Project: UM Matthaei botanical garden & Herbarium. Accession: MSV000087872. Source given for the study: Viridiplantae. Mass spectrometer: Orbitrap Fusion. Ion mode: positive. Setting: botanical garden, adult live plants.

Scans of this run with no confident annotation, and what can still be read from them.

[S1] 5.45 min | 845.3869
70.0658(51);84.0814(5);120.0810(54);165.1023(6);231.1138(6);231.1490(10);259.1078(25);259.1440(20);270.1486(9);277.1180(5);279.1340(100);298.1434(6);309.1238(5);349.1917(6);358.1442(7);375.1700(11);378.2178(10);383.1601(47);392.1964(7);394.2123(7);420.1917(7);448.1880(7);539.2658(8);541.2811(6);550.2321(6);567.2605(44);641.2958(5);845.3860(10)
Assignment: Likely formula C47H52N6O9 ([M+H]+, ion C47H53N6O9+). (p = 0.85).
Assigned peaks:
845.3860 C47H53N6O9+ (precursor)
448.1880 C25H26N3O5+
420.1917 C24H26N3O4+
394.2123 C23H28N3O3+
392.1964 C23H26N3O3+
383.1601 C21H23N2O5+
378.2178 C23H28N3O2+
375.1700 C23H23N2O3+
358.1442 C23H20NO3+
349.1917 C22H25N2O2+
309.1238 C18H17N2O3+
298.1434 C18H20NO3+
279.1340 C14H19N2O4+
277.1180 C14H17N2O4+
270.1486 C17H20NO2+
259.1440 C15H19N2O2+
259.1078 C14H15N2O3+
231.1490 C14H19N2O+
231.1138 C13H15N2O2+
165.1023 C9H13N2O+
120.0810 C8H10N+
84.0814 C5H10N+
70.0658 C4H8N+

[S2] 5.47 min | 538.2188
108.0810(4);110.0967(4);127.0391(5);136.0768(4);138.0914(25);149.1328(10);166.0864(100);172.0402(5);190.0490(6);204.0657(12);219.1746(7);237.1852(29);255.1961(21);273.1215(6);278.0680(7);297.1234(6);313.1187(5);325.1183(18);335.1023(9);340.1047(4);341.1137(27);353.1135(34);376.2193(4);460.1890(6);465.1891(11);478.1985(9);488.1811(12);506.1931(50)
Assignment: Likely formula C28H31N3O8 ([M+H]+, ion C28H32N3O8+). (p = 0.80).
Assigned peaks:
506.1931 C27H28N3O7+ (CH4O lost)
488.1811 C27H26N3O6+ (CH6O2 lost)
478.1985 C26H28N3O6+ (C2H4O2 lost)
465.1891 C25H27N3O6+•
353.1135 C19H17N2O5+
341.1137 C18H17N2O5+
335.1023 C19H15N2O4+
325.1183 C18H17N2O4+
313.1187 C17H17N2O4+
297.1234 C17H17N2O3+
237.1852 C15H25O2+
219.1746 C15H23O+
204.0657 C11H10NO3+
172.0402 C10H6NO2+
166.0864 C9H12NO2+
149.1328 C11H17+
138.0914 C8H12NO+
136.0768 C8H10NO+
127.0391 C6H7O3+
110.0967 C7H12N+
108.0810 C7H10N+

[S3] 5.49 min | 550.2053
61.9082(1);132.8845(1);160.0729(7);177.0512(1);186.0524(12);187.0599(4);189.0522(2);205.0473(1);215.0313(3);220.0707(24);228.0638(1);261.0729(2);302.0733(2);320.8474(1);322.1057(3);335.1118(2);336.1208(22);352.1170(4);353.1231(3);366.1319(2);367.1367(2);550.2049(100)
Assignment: Likely formula C28H33NO9 ([M+Na]+, ion C28H33NNaO9+). (p = 0.89).
Assigned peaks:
550.2049 C28H33NNaO9+ (precursor)
367.1367 C16H24NaO8+
366.1319 C19H21NNaO5+
353.1231 C17H21O8+
336.1208 C18H19NNaO4+
335.1118 C17H19O7+
322.1057 C17H17NNaO4+
261.0729 C12H14NaO5+
220.0707 C10H13NaO4+•
215.0313 C10H8NaO4+
205.0473 C9H10NaO4+
189.0522 C9H10NaO3+
187.0599 C8H11O5+
186.0524 C9H9NNaO2+
160.0729 C8H11NNaO+

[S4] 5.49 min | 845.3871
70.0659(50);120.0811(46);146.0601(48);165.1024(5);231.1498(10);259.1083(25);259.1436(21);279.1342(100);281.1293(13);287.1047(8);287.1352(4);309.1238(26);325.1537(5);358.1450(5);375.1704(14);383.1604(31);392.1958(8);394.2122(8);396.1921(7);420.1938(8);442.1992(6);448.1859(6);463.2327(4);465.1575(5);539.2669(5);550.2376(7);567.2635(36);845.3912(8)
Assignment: Likely formula C47H52N6O9 ([M+H]+, ion C47H53N6O9+). A better scan would help confirm this. (p = 0.78).
Assigned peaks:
845.3912 C47H53N6O9+ (precursor)
550.2376 C38H32NO3+
539.2669 C32H35N4O4+
396.1921 C22H26N3O4+
394.2122 C23H28N3O3+
375.1704 C23H23N2O3+
358.1450 C23H20NO3+
309.1238 C18H17N2O3+
287.1352 C11H19N4O5+
287.1047 C16H11N6+
281.1293 C17H17N2O2+
279.1342 C14H19N2O4+
259.1436 C15H19N2O2+
259.1083 C14H15N2O3+
231.1498 C14H19N2O+
165.1024 C9H13N2O+
146.0601 C9H8NO+
120.0811 C8H10N+
70.0659 C4H8N+

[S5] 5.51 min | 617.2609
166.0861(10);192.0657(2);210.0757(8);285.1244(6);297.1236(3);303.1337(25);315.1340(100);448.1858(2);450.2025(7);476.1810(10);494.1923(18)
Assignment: Likely formula C33H36N4O8 ([M+H]+, ion C33H37N4O8+). Likely class: Tetrapyrroles and derivatives. (p = 0.78).
Assigned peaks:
494.1923 C26H28N3O7+
476.1810 C26H26N3O6+
450.2025 C25H28N3O5+
315.1340 C17H19N2O4+
303.1337 C16H19N2O4+
285.1244 C16H17N2O3+
210.0757 C10H12NO4+
166.0861 C9H12NO2+

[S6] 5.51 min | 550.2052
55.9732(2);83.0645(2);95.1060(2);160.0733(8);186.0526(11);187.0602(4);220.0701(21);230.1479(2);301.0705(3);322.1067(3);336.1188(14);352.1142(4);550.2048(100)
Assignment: Likely formula C28H33NO9 ([M+Na]+, ion C28H33NNaO9+). (p = 0.86).
Assigned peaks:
550.2048 C28H33NNaO9+ (precursor)
352.1142 C15H21NaO8+•
336.1188 C15H21NaO7+•
322.1067 C19H16NO4+
301.0705 C16H13O6+
220.0701 C10H13NaO4+•
187.0602 C8H11O5+
186.0526 C9H9NNaO2+
160.0733 C8H11NNaO+

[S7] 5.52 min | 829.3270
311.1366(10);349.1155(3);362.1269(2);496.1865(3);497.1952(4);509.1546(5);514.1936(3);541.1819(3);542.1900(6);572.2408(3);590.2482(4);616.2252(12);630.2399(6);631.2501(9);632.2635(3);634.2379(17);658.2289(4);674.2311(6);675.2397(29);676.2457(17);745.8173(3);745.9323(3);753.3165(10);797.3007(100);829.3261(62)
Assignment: [M+Na]+ of C41H50N4O13; a weak lead is C=CC1=C(C)C(Cc2[nH]c(C3c4[nH]c(Cc5[nH]c(C=O)c(C)c5CCOC5OC(CO)C(O)C(O)C5O)c(C)c4C(=O)C3C(=O)OC)c(CCC(=O)O)c2C)NC1=O or something close to it. Likely class: Tetrapyrroles and derivatives. A better scan would help confirm this. (p = 0.51).
Candidates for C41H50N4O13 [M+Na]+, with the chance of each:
C=CC1=C(C)C(Cc2[nH]c(C3c4[nH]c(Cc5[nH]c(C=O)c(C)c5CCOC5OC(CO)C(O)C(O)C5O)c(C)c4C(=O)C3C(=O)OC)c(CCC(=O)O)c2C)NC1=O (35%)
other (65%)
Assigned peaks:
829.3261 C41H50N4NaO13+ (precursor)
797.3007 C40H46N4NaO12+ (CH4O lost)
753.3165 C41H45N4O10+ (H5NaO3 lost)
674.2311 C33H37N3NaO11+
658.2289 C36H36NO11+
616.2252 C31H35N3NaO9+
542.1900 C28H29N3NaO7+
311.1366 C16H20N2NaO3+

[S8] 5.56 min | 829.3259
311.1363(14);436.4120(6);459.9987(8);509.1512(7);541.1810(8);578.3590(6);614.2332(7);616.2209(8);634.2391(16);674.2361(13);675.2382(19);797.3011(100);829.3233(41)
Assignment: [M+Na]+ of C41H50N4O13; a weak lead is C=CC1=C(C)C(Cc2[nH]c(C3c4[nH]c(Cc5[nH]c(C=O)c(C)c5CCOC5OC(CO)C(O)C(O)C5O)c(C)c4C(=O)C3C(=O)OC)c(CCC(=O)O)c2C)NC1=O or something close to it. Likely class: Tetrapyrroles and derivatives. A better scan would help confirm this. (p = 0.51).
Candidates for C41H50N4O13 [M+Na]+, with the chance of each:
C=CC1=C(C)C(Cc2[nH]c(C3c4[nH]c(Cc5[nH]c(C=O)c(C)c5CCOC5OC(CO)C(O)C(O)C5O)c(C)c4C(=O)C3C(=O)OC)c(CCC(=O)O)c2C)NC1=O (35%)
other (65%)
Assigned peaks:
829.3233 C41H50N4NaO13+ (precursor)
797.3011 C40H46N4NaO12+ (CH4O lost)
675.2382 C33H38N3NaO11+•

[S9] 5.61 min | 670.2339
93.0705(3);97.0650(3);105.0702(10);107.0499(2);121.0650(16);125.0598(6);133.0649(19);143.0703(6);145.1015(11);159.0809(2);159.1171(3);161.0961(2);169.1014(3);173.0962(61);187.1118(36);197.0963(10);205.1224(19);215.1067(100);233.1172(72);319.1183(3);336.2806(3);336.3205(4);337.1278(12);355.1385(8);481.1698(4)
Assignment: Ion formula probably C30H40NO16+. (p = 0.62).
Assigned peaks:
355.1385 C17H23O8+
337.1278 C17H21O7+
233.1172 C14H17O3+
215.1067 C14H15O2+
205.1224 C13H17O2+
197.0963 C14H13O+
187.1118 C13H15O+
173.0962 C12H13O+
145.1015 C11H13+
143.0703 C7H11O3+
133.0649 C9H9O+
125.0598 C7H9O2+
121.0650 C8H9O+
105.0702 C8H9+

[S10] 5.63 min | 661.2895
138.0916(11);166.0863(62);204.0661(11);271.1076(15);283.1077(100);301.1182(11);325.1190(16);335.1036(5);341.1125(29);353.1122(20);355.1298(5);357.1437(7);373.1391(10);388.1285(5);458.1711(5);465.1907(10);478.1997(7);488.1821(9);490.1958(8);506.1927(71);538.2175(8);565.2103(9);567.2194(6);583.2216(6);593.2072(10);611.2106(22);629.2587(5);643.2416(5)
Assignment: Likely formula C35H40N4O9 ([M+H]+, ion C35H41N4O9+). A better scan would help confirm this. (p = 0.70).
Assigned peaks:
538.2175 C28H32N3O8+
506.1927 C27H28N3O7+
488.1821 C27H26N3O6+
465.1907 C27H29O7+
458.1711 C26H24N3O5+
388.1285 C22H18N3O4+
373.1391 C19H21N2O6+
357.1437 C19H21N2O5+
355.1298 C19H19N2O5+
353.1122 C19H17N2O5+
341.1125 C18H17N2O5+
335.1036 C19H15N2O4+
325.1190 C18H17N2O4+
301.1182 C16H17N2O4+
283.1077 C16H15N2O3+
271.1076 C15H15N2O3+
204.0661 C11H10NO3+
166.0863 C9H12NO2+
138.0916 C8H12NO+

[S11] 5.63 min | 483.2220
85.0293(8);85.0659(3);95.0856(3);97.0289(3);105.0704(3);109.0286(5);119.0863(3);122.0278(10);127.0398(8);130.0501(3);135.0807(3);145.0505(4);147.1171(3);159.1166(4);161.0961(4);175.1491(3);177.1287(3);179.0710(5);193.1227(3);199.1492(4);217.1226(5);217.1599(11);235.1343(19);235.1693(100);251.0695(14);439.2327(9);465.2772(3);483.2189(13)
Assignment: Likely formula C24H34O10 ([M+H]+, ion C24H35O10+). Likely class: Prenol lipids. (p = 0.90).
Assigned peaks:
483.2189 C24H35O10+ (precursor)
439.2327 C23H35O8+ (CO2 lost)
235.1693 C15H23O2+
217.1599 C15H21O+
217.1226 C14H17O2+
179.0710 C10H11O3+
145.0505 C6H9O4+
127.0398 C6H7O3+
109.0286 C6H5O2+
85.0293 C4H5O2+

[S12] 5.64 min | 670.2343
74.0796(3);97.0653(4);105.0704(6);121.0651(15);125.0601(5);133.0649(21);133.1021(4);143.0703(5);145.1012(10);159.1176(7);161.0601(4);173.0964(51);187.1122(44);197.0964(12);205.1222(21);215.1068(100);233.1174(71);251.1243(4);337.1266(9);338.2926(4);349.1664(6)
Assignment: Ion formula probably C30H40NO16+. (p = 0.62).
Assigned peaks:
233.1174 C14H17O3+
215.1068 C14H15O2+
205.1222 C13H17O2+
197.0964 C14H13O+
187.1122 C13H15O+
173.0964 C12H13O+
159.1176 C12H15+
145.1012 C11H13+
143.0703 C7H11O3+
133.1021 C10H13+
133.0649 C9H9O+
125.0601 C7H9O2+
121.0651 C8H9O+
105.0704 C8H9+
97.0653 C6H9O+

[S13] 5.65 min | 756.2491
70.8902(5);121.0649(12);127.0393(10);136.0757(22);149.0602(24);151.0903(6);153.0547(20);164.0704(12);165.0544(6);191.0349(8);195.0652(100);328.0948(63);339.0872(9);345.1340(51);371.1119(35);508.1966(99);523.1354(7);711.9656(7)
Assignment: Likely formula C37H41NO16 ([M+H]+, ion C37H42NO16+). (p = 0.75).
Assigned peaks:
508.1966 C28H30NO8+
371.1119 C20H19O7+
345.1340 C19H21O6+
339.0872 C19H15O6+
328.0948 C18H16O6+•
195.0652 C10H11O4+
191.0349 C10H7O4+
165.0544 C9H9O3+
164.0704 C9H10NO2+
153.0547 C8H9O3+
149.0602 C9H9O2+
136.0757 C8H10NO+
127.0393 C6H7O3+
121.0649 C8H9O+

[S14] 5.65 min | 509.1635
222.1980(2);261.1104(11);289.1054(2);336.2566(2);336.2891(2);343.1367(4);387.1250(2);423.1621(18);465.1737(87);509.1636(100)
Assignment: Likely formula C22H30O12 ([M+Na]+, ion C22H30NaO12+). (p = 0.86).
Assigned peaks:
509.1636 C22H30NaO12+ (precursor)
465.1737 C21H30NaO10+ (CO2 lost)
423.1621 C19H28NaO9+ (C3H2O3 lost)
343.1367 C14H24NaO8+
261.1104 C13H18NaO4+

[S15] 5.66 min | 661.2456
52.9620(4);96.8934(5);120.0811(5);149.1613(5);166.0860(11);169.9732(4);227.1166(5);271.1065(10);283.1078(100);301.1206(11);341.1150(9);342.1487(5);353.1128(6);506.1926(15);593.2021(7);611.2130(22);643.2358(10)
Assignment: Ion formula probably C31H42NaO14+. A better scan would help confirm this.
